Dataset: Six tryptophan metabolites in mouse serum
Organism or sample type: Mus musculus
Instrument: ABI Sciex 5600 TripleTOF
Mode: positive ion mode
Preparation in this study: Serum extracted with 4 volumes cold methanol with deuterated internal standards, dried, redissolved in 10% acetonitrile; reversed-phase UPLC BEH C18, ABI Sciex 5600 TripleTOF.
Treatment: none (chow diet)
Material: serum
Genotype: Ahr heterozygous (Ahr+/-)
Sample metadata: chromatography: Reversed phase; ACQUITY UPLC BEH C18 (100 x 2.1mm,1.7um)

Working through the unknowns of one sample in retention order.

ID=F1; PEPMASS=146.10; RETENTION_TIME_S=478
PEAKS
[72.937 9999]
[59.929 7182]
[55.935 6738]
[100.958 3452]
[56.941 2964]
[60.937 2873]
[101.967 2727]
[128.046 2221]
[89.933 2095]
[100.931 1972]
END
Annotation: Likely inorganic or metal-containing ion. (p = 0.80)

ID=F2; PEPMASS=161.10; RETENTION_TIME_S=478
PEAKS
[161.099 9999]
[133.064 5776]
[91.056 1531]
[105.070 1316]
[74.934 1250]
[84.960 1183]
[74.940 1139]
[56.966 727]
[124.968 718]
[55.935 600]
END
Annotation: Likely inorganic or metal-containing ion. This scan alone may not settle the call. (p = 0.78)

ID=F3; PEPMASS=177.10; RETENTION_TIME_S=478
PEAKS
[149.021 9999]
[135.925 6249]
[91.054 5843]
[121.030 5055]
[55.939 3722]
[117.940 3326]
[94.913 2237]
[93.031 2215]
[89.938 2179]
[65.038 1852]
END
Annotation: Likely inorganic or metal-containing ion. This scan alone may not settle the call. (p = 0.78)

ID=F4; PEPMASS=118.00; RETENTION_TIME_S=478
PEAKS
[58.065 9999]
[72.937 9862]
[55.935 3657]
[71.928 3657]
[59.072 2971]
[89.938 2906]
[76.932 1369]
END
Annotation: Likely inorganic or metal-containing ion. (p = 0.80)

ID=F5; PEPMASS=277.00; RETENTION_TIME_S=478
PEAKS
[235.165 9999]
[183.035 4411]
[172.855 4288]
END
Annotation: Likely inorganic or metal-containing ion. This scan alone may not settle the call. (p = 0.78)

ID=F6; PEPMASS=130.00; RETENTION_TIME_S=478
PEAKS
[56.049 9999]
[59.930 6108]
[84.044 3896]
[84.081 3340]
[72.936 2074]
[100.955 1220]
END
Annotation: Likely inorganic or metal-containing ion. This scan alone may not settle the call. (p = 0.78)

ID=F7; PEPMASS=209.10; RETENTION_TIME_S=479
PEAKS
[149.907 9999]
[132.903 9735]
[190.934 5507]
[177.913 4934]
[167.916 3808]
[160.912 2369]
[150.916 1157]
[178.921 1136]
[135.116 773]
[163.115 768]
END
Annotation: Likely inorganic or metal-containing ion. (p = 0.80)

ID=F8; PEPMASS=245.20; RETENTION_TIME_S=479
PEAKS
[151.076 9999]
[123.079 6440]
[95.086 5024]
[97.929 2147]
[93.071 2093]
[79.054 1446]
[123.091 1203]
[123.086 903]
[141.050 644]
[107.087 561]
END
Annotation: Likely inorganic or metal-containing ion. This scan alone may not settle the call. (p = 0.78)

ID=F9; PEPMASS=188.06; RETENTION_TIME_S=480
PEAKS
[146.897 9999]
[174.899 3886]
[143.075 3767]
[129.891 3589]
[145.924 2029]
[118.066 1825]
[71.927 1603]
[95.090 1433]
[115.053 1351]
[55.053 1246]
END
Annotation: Likely inorganic or metal-containing ion. This scan alone may not settle the call. (p = 0.78)

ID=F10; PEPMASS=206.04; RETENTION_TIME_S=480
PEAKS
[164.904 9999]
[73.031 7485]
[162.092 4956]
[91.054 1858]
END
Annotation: Likely inorganic or metal-containing ion. This scan alone may not settle the call. (p = 0.78)

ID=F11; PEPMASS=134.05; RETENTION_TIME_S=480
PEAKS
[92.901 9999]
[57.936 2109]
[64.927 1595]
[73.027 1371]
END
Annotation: Likely inorganic or metal-containing ion. This scan alone may not settle the call. (p = 0.78)

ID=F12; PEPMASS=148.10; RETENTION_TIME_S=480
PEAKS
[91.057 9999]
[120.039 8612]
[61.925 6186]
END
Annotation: Likely inorganic or metal-containing ion. This scan alone may not settle the call. (p = 0.78)

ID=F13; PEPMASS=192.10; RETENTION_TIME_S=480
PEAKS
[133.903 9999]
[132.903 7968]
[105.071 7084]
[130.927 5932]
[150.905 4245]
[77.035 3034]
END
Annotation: Likely inorganic or metal-containing ion. This scan alone may not settle the call. (p = 0.78)

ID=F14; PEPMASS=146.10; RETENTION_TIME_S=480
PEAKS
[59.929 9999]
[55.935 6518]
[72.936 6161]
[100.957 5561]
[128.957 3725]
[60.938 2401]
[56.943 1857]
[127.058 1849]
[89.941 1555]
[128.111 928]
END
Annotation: Likely inorganic or metal-containing ion. (p = 0.80)

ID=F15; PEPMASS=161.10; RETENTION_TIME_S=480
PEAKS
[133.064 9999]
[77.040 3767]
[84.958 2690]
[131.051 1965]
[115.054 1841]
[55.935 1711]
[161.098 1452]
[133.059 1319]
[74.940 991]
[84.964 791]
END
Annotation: Likely inorganic or metal-containing ion. This scan alone may not settle the call. (p = 0.78)
